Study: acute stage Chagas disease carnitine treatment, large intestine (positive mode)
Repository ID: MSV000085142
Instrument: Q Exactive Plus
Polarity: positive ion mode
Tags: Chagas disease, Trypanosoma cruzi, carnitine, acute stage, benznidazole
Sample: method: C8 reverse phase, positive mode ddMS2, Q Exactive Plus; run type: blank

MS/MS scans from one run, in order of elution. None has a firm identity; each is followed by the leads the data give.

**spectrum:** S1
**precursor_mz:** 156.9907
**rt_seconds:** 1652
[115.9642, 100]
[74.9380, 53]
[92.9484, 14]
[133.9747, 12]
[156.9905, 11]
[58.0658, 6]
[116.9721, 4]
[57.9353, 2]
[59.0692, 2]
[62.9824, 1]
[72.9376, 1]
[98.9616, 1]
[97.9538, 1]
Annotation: Reads as inorganic or metal-containing ion. (p = 0.80)

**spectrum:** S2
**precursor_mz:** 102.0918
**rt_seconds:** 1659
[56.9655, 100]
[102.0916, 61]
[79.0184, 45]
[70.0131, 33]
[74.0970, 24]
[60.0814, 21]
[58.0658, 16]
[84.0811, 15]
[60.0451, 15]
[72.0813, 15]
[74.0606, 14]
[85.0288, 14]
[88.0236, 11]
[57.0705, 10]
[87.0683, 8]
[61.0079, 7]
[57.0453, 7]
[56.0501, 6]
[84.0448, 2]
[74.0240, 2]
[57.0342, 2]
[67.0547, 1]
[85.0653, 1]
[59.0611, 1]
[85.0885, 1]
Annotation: Precursor loses H2O to 84.0811, CO to 74.0970, C2H2O to 60.0814, C3H6 to 60.0451. By mass alone: 84.0811 C5H10N+. Commonly read as 84.0811 (lysine or pipecolate immonium), though other structures fit.

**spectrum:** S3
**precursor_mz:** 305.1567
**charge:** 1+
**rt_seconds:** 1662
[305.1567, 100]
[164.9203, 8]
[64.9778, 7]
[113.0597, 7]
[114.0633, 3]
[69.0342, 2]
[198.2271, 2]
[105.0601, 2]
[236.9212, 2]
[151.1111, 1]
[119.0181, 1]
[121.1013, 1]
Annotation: By mass alone: 121.1013 C9H13+, 113.0597 C6H9O2+.

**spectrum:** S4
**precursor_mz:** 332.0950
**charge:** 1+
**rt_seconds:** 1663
[332.0942, 100] precursor
[314.0838, 85] C11H17NNaO8+ (loss of H2O)
[296.0742, 11]
[272.0741, 9] C9H15NNaO7+ (loss of C2H4O2)
[143.0315, 6] C4H8NaO4+
[252.0828, 5]
[226.0683, 4] C8H13NNaO5+
[211.0577, 4] C8H12NaO5+
[176.0317, 4]
[210.0736, 4] C8H13NNaO4+
[228.0832, 3]
[236.0522, 3]
[244.0787, 3]
[91.0544, 3]
[234.0732, 2]
[254.0630, 2]
[136.0620, 2]
[270.0948, 1]
[58.0657, 1]
Annotation: Tentatively CC(=O)NC1CC(O)(C(=O)O)OC(C(O)C(O)CO)C1O or a related isomer (C11H19NO9, [M+Na]+). (p = 0.52).
Possible structures for C11H19NO9 [M+Na]+ (probability): N-acetylneuraminate, CC(=O)NC1C(O)CC(O)(C(=O)O)OC1C(O)C(O)CO: 0.30; CC(=O)NC1CC(O)(C(=O)O)OC(C(O)C(O)CO)C1O: 0.03; other: 0.67

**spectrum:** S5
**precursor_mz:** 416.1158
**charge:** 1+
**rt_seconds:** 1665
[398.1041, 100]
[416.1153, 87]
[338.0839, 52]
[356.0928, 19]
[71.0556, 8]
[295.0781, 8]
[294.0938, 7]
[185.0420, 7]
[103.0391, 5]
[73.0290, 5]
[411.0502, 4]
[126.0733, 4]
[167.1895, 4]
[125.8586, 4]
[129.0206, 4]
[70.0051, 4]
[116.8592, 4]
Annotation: Ion C15H23NNaO11+, likely [M+Na]+ of C15H23NO11; structure open.

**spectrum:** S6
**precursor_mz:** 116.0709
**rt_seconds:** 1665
[70.0657, 100] C4H8N+ (loss of CH2O2)
[74.0969, 31]
[116.0706, 22] precursor
[74.9380, 13]
[92.9484, 5]
[98.0715, 3]
[98.0602, 3]
[74.0241, 3]
[58.0657, 3]
[88.0760, 3]
[60.0450, 2]
[72.0813, 2]
[74.0604, 2]
[71.0496, 2]
[98.0966, 1]
[56.0502, 1]
[57.9354, 1]
Annotation: [M+H]+ of C5H9NO2; probably Proline, O=C(O)C1CCCN1 or a near isomer. (p = 0.81).
Possible structures for C5H9NO2 [M+H]+ (probability): Proline, O=C(O)C1CCCN1: 0.40; 2-(prop-1-enylamino)acetic acid, CC=CNCC(=O)O: 0.03; other: 0.57

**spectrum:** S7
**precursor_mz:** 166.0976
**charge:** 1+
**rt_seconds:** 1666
[124.0869, 100] C6H10N3+ (loss of C2H2O)
[120.0808, 23]
[166.0975, 21] precursor
[142.9667, 8]
[125.0710, 6] C6H9N2O+ (loss of C2H3N)
[83.0608, 3]
[83.9303, 2]
[103.0544, 2]
[148.0755, 2]
[107.0607, 2]
[115.9645, 1]
[149.0709, 1]
[59.0609, 1]
[84.0447, 1]
[138.1025, 1]
Annotation: Ion C8H12N3O+, likely [M+H]+ of C8H11N3O; structure open. (p = 0.87)

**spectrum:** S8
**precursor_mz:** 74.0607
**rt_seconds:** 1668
[74.0605, 100] precursor
[56.0502, 69] C3H6N+ (loss of H2O)
[57.0341, 29] C3H5O+ (loss of NH3)
[57.0454, 10]
[57.0705, 3]
[70.0655, 2]
Annotation: Tentative composition C3H8NO+. (p = 0.89).
Possible structures for C3H7NO [M+H]+ (probability): 2-aminoprop-2-en-1-ol, C=C(N)CO: 0.15; N-Methylacetamide, CNC(C)=O: 0.11; Propanamide, CCC(N)=O: 0.09; 3-aminoprop-2-en-1-ol, NC=CCO: 0.08; Aminoacetone, CC(=O)CN: 0.07; other: 0.50

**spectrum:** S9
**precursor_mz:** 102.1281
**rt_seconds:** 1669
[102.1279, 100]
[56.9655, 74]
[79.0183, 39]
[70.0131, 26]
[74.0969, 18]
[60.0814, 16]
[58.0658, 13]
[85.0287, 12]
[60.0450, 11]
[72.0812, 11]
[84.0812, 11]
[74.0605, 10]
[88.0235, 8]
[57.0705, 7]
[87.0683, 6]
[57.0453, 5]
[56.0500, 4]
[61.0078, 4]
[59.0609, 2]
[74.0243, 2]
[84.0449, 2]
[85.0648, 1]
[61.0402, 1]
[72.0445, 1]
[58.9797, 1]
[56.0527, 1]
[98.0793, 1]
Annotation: Precursor loses C2H4 to 74.0969, C3H6 to 60.0814. By mass alone: 74.0969 C4H12N+, 72.0812 C4H10N+.

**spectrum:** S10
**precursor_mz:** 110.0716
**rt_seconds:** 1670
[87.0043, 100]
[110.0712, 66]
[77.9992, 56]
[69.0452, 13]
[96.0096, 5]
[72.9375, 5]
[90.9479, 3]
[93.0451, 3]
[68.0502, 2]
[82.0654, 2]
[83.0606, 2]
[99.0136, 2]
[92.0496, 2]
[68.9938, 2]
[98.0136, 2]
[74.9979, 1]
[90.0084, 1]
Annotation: Ion C5H8N3+, likely [M+H]+ of C5H7N3; structure open. Some main peaks are unassigned, so the spectrum may be mixed.

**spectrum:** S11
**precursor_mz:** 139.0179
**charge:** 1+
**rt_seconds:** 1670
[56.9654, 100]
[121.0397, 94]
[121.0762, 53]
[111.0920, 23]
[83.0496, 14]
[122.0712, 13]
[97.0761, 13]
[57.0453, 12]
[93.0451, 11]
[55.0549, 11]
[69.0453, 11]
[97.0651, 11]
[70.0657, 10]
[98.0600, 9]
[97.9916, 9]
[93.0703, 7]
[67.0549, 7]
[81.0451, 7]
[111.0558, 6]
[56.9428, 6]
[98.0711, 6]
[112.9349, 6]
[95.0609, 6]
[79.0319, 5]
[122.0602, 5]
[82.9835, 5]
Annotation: No annotation.

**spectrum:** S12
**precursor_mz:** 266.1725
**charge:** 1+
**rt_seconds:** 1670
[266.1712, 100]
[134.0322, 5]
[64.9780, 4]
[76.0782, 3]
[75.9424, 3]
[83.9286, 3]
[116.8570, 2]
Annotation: Composition C13H25NNaO3+; not identified further. This ion alone may not settle the call.

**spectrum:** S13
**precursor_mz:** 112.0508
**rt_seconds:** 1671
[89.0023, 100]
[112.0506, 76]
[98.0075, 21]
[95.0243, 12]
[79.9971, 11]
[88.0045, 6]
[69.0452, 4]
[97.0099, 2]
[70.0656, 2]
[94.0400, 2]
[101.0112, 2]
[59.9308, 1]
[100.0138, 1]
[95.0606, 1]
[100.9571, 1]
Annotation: Tentative composition C4H6N3O+. Some main peaks are unassigned, so the spectrum may be mixed.

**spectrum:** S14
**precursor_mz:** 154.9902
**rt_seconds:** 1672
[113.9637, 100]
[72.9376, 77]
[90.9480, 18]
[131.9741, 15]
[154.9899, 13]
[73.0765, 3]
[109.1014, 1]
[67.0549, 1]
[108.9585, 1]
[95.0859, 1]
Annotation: Reads as inorganic or metal-containing ion. (p = 0.80)

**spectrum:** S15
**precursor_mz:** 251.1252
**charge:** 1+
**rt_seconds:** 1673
[251.1246, 100] precursor
[64.9779, 22]
[59.0498, 20] C3H7O+
[162.9411, 9]
[81.0705, 6] C6H9+
[107.0860, 6] C8H11+
[95.0859, 6] C7H11+
[70.9736, 6] NaO3+
[93.0697, 5] C7H9+
[151.1122, 5] C10H15O+
[233.2260, 4]
[184.9366, 4]
[106.0407, 4] C7H6O+•
[79.0543, 4] C6H7+
Annotation: Ion C12H20NaO4+, likely [M+Na]+ of C12H20O4; structure open. A better scan would help confirm this. (p = 0.73)

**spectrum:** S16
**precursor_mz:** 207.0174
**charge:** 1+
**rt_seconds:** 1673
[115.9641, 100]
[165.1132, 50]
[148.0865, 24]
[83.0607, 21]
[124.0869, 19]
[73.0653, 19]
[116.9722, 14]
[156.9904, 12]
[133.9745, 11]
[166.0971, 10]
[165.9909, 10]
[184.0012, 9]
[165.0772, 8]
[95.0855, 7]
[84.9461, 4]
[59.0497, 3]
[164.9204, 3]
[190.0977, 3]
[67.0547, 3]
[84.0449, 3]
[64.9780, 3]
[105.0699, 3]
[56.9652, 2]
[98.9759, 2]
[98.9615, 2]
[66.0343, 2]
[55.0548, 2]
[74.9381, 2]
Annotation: By mass alone: 83.0607 C4H7N2+.

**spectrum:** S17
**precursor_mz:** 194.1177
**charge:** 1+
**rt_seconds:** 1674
[194.1173, 100] precursor
[135.0439, 93] C8H7O2+ (loss of C3H9N)
[58.0658, 24] C3H8N+
[107.0493, 17] C7H7O+ (loss of C4H9NO)
[176.0702, 2]
[59.0736, 1]
Annotation: Tentatively (4-carboxyphenyl)methyl-trimethylazanium, C[N+](C)(C)Cc1ccc(C(=O)O)cc1 (C11H16NO2, [M]+). (p = 0.58).
Possible structures for C11H16NO2 [M]+ (probability): (4-carboxyphenyl)methyl-trimethylazanium, C[N+](C)(C)Cc1ccc(C(=O)O)cc1: 0.58; (3-carboxyphenyl)methyl-trimethylazanium, C[N+](C)(C)Cc1cccc(C(=O)O)c1: 0.06; other: 0.36

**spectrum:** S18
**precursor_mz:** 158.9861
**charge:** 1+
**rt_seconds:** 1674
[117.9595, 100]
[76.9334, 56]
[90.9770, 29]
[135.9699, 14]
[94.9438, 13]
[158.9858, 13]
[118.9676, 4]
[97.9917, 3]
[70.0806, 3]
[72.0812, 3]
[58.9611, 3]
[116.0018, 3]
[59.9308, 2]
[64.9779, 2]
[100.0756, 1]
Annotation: Reads as inorganic or metal-containing ion. (p = 0.80)

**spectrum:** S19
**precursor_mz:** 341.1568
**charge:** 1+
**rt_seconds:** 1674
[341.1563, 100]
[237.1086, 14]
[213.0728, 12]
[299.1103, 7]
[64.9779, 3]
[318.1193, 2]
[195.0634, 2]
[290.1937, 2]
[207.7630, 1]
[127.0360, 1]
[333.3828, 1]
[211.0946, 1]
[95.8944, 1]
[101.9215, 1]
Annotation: Ion C15H26NaO7+, likely [M+Na]+ of C15H26O7; structure open.
